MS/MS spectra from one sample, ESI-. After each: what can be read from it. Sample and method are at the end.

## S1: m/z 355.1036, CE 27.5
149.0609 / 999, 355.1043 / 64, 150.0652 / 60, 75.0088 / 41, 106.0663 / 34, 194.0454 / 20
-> C16H19O9-; most likely C16H20O9 as [M-H]-. No structure assigned. Confidence 0.81.
Possible structures for C16H20O9 [M-H]- (probability): CC1Cc2c(C(=O)O)ccc(OC3OC(CO)C(O)C(O)C3O)c2O1 (0.13); COc1cccc(C=C(OC2OC(CO)C(O)C(O)C2O)C(=O)O)c1 (0.04); other (0.83)
Peaks: 75.0088 C2H3O3-; 149.0609 C9H9O2-; 355.1043 C16H19O9- (precursor)

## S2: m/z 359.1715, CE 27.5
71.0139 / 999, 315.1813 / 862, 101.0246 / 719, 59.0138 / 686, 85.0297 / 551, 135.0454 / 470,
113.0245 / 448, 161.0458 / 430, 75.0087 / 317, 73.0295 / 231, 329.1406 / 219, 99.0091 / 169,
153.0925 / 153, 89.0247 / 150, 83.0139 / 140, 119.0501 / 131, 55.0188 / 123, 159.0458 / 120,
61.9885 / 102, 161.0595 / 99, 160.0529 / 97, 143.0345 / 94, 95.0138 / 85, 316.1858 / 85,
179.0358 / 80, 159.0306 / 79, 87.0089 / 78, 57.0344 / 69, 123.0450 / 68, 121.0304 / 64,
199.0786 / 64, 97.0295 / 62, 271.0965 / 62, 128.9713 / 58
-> Best ion formula, uncertain: C17H27O8-. Confidence 0.74.
Peaks: 55.0188 C3H3O-; 57.0344 C3H5O-; 59.0138 C2H3O2-; 71.0139 C3H3O2-; 73.0295 C3H5O2-; 75.0087 C2H3O3-; 83.0139 C4H3O2-; 85.0297 C4H5O2-; 87.0089 C3H3O3-; 89.0247 C3H5O3-; 95.0138 C5H3O2-; 97.0295 C5H5O2-; 99.0091 C4H3O3-; 101.0246 C4H5O3-; 113.0245 C5H5O3-; 119.0501 C8H7O-; 121.0304 C7H5O2-; 123.0450 C7H7O2-; 135.0454 C8H7O2-; 143.0345 C6H7O4-; 153.0925 C9H13O2-; 159.0306 C6H7O5-; 159.0458 C10H7O2-; 161.0458 C6H9O5- (C11H18O3 lost); 179.0358 C9H7O4- (C8H20O4 lost); 315.1813 C16H27O6- (CO2 lost)

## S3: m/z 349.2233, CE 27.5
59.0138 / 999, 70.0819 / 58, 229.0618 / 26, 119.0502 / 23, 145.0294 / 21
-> C17H33O7-; most likely C17H34O7 as [M-H]-. No structure assigned. Confidence 0.77.
Peaks: 59.0138 C2H3O2-

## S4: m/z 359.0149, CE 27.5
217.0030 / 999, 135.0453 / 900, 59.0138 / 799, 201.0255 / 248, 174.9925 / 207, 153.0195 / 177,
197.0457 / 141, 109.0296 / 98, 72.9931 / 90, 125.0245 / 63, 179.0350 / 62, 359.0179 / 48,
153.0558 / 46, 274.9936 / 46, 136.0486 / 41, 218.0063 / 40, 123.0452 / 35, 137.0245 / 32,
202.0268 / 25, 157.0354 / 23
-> Small ions: 153.0195 C7H5O4-, 125.0245 C6H5O3-, 109.0296 C6H5O2-, 72.9931 C2HO3-, 59.0138 C2H3O2-.

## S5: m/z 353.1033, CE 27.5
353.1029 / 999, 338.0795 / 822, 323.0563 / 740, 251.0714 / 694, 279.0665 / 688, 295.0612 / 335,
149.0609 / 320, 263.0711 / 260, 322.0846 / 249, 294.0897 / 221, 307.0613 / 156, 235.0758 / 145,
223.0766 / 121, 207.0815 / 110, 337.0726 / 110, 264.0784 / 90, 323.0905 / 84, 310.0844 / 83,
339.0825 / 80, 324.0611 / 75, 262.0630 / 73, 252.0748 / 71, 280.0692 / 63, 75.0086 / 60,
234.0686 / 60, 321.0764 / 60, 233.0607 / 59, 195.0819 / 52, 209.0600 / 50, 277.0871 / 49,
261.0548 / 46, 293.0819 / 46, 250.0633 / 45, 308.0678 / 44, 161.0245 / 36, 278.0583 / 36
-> The ion is C20H17O6-. Confidence 1.00.
Peaks: 75.0086 C2H3O3-; 149.0609 C9H9O2-; 161.0245 C9H5O3- (C11H12O3 lost); 195.0819 C14H11O- (C6H6O5 lost); 207.0815 C15H11O- (C5H6O5 lost); 223.0766 C15H11O2- (C5H6O4 lost); 233.0607 C16H9O2- (C4H8O4 lost); 251.0714 C16H11O3- (C4H6O3 lost); 277.0871 C18H13O3- (C2H4O3 lost); 279.0665 C17H11O4- (C3H6O2 lost); 293.0819 C18H13O4- (C2H4O2 lost); 294.0897 C18H14O4-•; 295.0612 C17H11O5- (C3H6O lost); 307.0613 C18H11O5- (C2H6O lost); 323.0563 C18H11O6- (C2H6 lost); 337.0726 C19H13O6- (CH4 lost); 353.1029 C20H17O6- (precursor)

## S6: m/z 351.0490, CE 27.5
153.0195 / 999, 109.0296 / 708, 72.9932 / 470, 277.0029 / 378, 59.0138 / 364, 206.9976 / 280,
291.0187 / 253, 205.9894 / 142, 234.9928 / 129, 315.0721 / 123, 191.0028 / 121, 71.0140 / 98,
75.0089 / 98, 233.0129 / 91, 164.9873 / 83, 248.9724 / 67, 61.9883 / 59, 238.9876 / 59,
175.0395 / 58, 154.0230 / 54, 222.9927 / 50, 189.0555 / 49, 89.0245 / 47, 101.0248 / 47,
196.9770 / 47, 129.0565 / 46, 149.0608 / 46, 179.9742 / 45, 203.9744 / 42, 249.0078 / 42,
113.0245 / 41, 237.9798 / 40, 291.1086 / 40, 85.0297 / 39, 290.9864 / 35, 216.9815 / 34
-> Best ion formula, uncertain: C13H16ClO9-. Confidence 0.57.
Peaks: 59.0138 C2H3O2-; 71.0140 C3H3O2-; 72.9932 C2HO3-; 75.0089 C2H3O3-; 89.0245 C3H5O3-; 101.0248 C4H5O3-; 109.0296 C6H5O2-; 113.0245 C5H5O3-; 129.0565 C6H9O3-; 149.0608 C9H9O2-; 153.0195 C7H5O4- (C6H11ClO5 lost); 189.0555 C11H9O3- (C2H7ClO6 lost)

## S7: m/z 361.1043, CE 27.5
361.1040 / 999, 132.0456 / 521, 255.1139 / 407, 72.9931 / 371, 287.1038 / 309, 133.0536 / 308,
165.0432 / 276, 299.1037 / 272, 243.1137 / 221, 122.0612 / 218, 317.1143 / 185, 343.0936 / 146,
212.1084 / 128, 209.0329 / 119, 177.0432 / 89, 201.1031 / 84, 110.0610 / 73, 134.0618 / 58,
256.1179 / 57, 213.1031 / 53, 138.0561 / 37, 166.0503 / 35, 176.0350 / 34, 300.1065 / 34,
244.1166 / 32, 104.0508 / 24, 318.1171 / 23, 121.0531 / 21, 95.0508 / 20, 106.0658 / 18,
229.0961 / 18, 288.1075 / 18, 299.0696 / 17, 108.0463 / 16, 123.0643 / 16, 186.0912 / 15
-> Best ion formula, uncertain: C17H17N2O7-. Confidence 0.78.
Peaks: 72.9931 C2HO3-; 104.0508 C7H6N-; 110.0610 C6H8NO-; 122.0612 C7H8NO-; 132.0456 C8H6NO-; 133.0536 C8H7NO-•; 134.0618 C8H8NO-; 138.0561 C7H8NO2-; 165.0432 C8H7NO3-•; 176.0350 C9H6NO3- (C8H11NO4 lost); 177.0432 C9H7NO3-•; 201.1031 C12H13N2O- (C5H4O6 lost); 209.0329 C9H7NO5-•; 212.1084 C14H14NO- (C3H3NO6 lost); 213.1031 C13H13N2O- (C4H4O6 lost); 243.1137 C14H15N2O2- (C3H2O5 lost); 255.1139 C15H15N2O2- (C2H2O5 lost); 287.1038 C15H15N2O4- (C2H2O3 lost); 299.1037 C16H15N2O4- (CH2O3 lost); 317.1143 C16H17N2O5- (CO2 lost); 343.0936 C17H15N2O6- (H2O lost); 361.1040 C17H17N2O7- (precursor)

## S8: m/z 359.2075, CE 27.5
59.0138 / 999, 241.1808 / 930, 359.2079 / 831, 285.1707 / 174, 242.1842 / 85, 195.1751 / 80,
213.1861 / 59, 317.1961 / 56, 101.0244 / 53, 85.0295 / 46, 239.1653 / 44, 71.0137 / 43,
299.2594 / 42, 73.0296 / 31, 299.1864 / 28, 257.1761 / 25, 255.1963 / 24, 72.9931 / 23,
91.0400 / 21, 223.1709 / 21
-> Best ion formula, uncertain: C18H31O7-. Confidence 0.87.
Peaks: 59.0138 C2H3O2-; 71.0137 C3H3O2-; 85.0295 C4H5O2-; 101.0244 C4H5O3-; 195.1751 C13H23O- (C5H8O6 lost); 213.1861 C13H25O2- (C5H6O5 lost); 239.1653 C14H23O3- (C4H8O4 lost); 241.1808 C14H25O3- (C4H6O4 lost); 285.1707 C15H25O5- (C3H6O2 lost); 359.2079 C18H31O7- (precursor)

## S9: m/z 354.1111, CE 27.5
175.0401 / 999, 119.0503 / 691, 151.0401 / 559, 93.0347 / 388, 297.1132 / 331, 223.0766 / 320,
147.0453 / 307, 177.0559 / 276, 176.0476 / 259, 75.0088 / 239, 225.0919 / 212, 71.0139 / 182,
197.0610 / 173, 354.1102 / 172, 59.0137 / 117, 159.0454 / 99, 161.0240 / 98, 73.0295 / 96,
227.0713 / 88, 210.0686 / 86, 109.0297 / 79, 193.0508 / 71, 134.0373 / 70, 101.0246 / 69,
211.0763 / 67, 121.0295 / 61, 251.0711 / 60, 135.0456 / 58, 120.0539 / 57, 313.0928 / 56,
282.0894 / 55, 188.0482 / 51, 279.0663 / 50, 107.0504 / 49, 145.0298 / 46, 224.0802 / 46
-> Small ions: 151.0401 C8H7O3-, 121.0295 C7H5O2-, 119.0503 C8H7O-, 109.0297 C6H5O2-, 101.0246 C4H5O3-, 93.0347 C6H5O-, 75.0088 C2H3O3-, 73.0295 C3H5O2-, 71.0139 C3H3O2-, 59.0137 C2H3O2-.

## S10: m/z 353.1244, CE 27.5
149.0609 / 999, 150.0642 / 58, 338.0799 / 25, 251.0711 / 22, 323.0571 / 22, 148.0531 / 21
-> [M-H]- of C17H22O8; a weak lead is C=CCc1ccc(O)c(OC2OC(COC(C)=O)C(O)C(O)C2O)c1 or something close to it. Confidence 0.50.
Peaks: 149.0609 C9H9O2-

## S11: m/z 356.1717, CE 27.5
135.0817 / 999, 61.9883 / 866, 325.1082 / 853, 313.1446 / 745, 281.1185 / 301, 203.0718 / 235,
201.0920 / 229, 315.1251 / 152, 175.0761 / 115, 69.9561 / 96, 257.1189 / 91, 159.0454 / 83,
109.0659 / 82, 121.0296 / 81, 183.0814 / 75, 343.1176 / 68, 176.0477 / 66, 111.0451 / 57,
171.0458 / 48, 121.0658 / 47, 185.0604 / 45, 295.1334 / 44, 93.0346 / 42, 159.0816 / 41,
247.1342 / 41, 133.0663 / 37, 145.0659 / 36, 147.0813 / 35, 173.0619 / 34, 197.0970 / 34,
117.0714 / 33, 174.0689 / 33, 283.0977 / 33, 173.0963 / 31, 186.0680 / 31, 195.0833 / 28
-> Best ion formula, uncertain: C17H26NO7-. Much of the strong signal is not assigned to this ion.

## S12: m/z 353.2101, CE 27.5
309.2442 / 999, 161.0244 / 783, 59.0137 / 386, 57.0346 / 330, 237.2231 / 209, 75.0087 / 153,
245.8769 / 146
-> Small ions: 75.0087 C2H3O3-, 59.0137 C2H3O2-, 57.0346 C3H5O-.

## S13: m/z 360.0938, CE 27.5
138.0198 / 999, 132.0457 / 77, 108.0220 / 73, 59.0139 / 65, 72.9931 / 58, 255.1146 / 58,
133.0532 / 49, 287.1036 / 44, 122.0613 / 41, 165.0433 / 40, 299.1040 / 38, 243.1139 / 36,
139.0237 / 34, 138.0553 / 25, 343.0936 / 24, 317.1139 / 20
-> [M+CH3COO]- of C12H15NO8; a weak lead is p-Nitrophenyl-alpha-galactopyranoside, O=[N+]([O-])c1ccc(OC2OC(CO)C(O)C(O)C2O)cc1 or something close to it. Confidence 0.50.
Possible structures for C12H15NO8 [M+CH3COO]- (probability): p-Nitrophenyl-alpha-galactopyranoside, O=[N+]([O-])c1ccc(OC2OC(CO)C(O)C(O)C2O)cc1 (0.50); O=[N+]([O-])c1ccccc1OC1OC(CO)C(O)C(O)C1O (0.24); other (0.26)
Peaks: 59.0139 C2H3O2-; 72.9931 C2HO3-; 122.0613 C7H8NO-; 132.0457 C8H6NO-; 138.0198 C6H4NO3-

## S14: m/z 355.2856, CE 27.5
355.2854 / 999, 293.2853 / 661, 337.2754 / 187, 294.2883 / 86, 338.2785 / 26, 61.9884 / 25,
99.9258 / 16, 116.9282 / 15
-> [M-H]- of C21H40O4; a weak lead is Japanic acid, O=C(O)CCCCCCCCCCCCCCCCCCCC(=O)O or something close to it. Confidence 0.51.
Possible structures for C21H40O4 [M-H]- (probability): Japanic acid, O=C(O)CCCCCCCCCCCCCCCCCCCC(=O)O (0.39); other (0.61)
Peaks: 293.2853 C20H37O- (CH2O3 lost); 337.2754 C21H37O3- (H2O lost); 355.2854 C21H39O4- (precursor)

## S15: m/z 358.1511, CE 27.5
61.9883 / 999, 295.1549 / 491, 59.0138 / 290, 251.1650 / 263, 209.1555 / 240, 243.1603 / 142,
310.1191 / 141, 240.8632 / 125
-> Best ion formula, uncertain: C16H24NO8-. Confidence 0.51.
Peaks: 59.0138 C2H3O2-; 209.1555 C13H21O2- (C3H3NO6 lost); 243.1603 C13H23O4- (C3HNO4 lost)

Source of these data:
Species named by the depositors: Nephrolepis auriculata
Acquired on: Q Exactive
Study: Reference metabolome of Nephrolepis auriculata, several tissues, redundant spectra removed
